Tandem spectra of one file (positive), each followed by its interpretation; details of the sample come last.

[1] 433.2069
83.0497: 71 <C5H7O+> | 101.0600: 23 | 111.0443: 140 <C6H7O2+> | 113.0598: 24 | 127.0754: 49 <C7H11O2+> | 129.0546: 55 <C6H9O3+> | 155.0701: 999 | 156.0735: 102 | 173.0807: 219 <C8H13O4+> | 174.0841: 22 | 199.0962: 23 | 217.1068: 150 <C10H17O5+> | 261.1330: 23 | 389.1801: 82 <C18H29O9+> | 390.1835: 22 | 433.2063: 309 <C20H33O10+ precursor>
ID: [M+H]+ of C20H32O10; best candidate, uncertain: 1,4,7,14,17,20-hexaoxacyclohexacosane-8,13,21,26-tetrone, O=C1CCCCC(=O)OCCOCCOC(=O)CCCCC(=O)OCCOCCO1. Class: Carboxylic acids and derivatives. Eluted at 2.6 min.
Chance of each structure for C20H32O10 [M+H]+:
1,4,7,14,17,20-hexaoxacyclohexacosane-8,13,21,26-tetrone, O=C1CCCCC(=O)OCCOCCOC(=O)CCCCC(=O)OCCOCCO1 (0.67)
other (0.33)

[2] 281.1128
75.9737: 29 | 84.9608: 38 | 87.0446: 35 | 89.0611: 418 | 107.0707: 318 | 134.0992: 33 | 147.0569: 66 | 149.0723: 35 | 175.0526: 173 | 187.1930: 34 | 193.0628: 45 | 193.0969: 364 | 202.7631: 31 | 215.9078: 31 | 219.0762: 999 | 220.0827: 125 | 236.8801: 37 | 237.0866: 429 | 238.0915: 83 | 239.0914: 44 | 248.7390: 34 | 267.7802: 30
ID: Formula candidates: C13H17N2O5+, score 0.40. Fragments with one fitting formula: 107.0707 C4H11O3+, 89.0611 C4H9O2+. Eluted at 2.6 min.

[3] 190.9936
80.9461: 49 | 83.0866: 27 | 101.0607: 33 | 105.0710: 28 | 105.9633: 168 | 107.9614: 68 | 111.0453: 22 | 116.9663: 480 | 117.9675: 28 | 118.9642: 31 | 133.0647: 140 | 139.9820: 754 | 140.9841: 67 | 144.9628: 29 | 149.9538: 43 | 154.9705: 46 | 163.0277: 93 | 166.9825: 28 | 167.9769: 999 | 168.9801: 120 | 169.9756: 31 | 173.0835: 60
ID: Reads as inorganic or metal-containing ion. Eluted at 2.6 min.

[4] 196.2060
83.0860: 61 <C6H11+ (piece *C1CCCCC1)> | 114.1279: 189 <C7H16N+ (piece *N(C)C1CCCCC1)> | 115.1313: 16 | 196.2058: 999 <C13H26N+ precursor>
ID: Likely N,N-Dicyclohexylmethylamine, CN(C1CCCCC1)C1CCCCC1 (C13H25N, [M+H]+). Class: Organonitrogen compounds. Eluted at 2.6 min.
Chance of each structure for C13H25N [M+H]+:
N,N-Dicyclohexylmethylamine, CN(C1CCCCC1)C1CCCCC1 (0.88)
N-hept-6-enylcyclohexanamine, C=CCCCCCNC1CCCCC1 (0.05)
other (0.07)

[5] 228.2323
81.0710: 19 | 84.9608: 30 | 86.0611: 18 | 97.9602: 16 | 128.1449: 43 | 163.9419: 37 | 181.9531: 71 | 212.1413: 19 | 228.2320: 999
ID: Best ion formula, uncertain: C14H30NO+. This scan alone may not settle the call. Eluted at 2.7 min.

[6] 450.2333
83.0505: 48 <C5H7O+> | 111.0442: 118 <C6H7O2+> | 127.0769: 40 <C7H11O2+> | 129.0562: 34 | 155.0701: 999 | 156.0734: 96 | 173.0808: 225 <C8H13O4+> | 217.1069: 156 <C10H17O5+> | 261.1367: 34 | 345.1571: 22 | 389.1804: 104 <C18H29O9+> | 433.1209: 26 | 433.1505: 28 | 433.2062: 768 <C20H33O10+> | 434.2098: 254 | 435.2232: 28
ID: Likely 1,4,7,14,17,20-hexaoxacyclohexacosane-8,13,21,26-tetrone, O=C1CCCCC(=O)OCCOCCOC(=O)CCCCC(=O)OCCOCCO1 (C20H32O10, [M+NH4]+). Class: Carboxylic acids and derivatives. Eluted at 2.7 min.
Chance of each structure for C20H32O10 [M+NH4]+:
1,4,7,14,17,20-hexaoxacyclohexacosane-8,13,21,26-tetrone, O=C1CCCCC(=O)OCCOCCOC(=O)CCCCC(=O)OCCOCCO1 (0.74)
other (0.26)

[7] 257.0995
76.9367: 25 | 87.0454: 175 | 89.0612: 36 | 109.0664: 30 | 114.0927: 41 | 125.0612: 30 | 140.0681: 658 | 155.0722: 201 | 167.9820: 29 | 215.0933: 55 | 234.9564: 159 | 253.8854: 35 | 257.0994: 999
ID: The ion is C10H18NaO6+. Another ion of the same compound would help confirm this. Eluted at 2.7 min.

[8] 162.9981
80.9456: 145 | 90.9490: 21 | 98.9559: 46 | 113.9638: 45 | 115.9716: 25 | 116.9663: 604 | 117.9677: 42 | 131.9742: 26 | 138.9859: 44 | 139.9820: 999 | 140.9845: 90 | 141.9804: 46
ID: Reads as inorganic or metal-containing ion. Eluted at 2.7 min.

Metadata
Species: Homo sapiens
Mass spectrometer: Q Exactive
Preparation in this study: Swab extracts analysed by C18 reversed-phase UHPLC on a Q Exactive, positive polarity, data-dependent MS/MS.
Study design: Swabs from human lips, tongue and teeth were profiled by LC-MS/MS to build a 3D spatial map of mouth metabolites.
Material: mouth swab
Method: C18 RP-UHPLC, Q Exactive, positive mode
Project: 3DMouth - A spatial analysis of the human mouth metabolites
Tags: Human, Swab, Mouth, Teeth
MassIVE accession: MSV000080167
